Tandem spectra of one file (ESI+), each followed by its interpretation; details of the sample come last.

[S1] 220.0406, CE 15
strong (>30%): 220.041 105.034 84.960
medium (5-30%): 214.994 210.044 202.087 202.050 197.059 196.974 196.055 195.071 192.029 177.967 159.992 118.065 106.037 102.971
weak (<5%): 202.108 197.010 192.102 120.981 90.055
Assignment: Fragments with one fitting formula: 90.055 C3H8NO2+. No formula scored well. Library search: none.

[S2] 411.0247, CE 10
strong (>30%): 411.025 [C19H13ClNaO7+ (precursor)]
weak (<5%): 393.014 [C19H11ClNaO6+] 344.993 308.993 [C15H7ClNaO4+] 267.990 [C13H6ClNaO3+•] 263.102
Assignment: Best ion formula, uncertain: C19H13ClNaO7+.

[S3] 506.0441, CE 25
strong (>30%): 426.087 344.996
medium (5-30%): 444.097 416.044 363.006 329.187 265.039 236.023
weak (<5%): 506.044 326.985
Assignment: Losses from the precursor: SO3 to 426.087. Formula candidates: C20H22Cl2NO8S+, score 0.10. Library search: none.

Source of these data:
Study organism: Homo sapiens
Dataset: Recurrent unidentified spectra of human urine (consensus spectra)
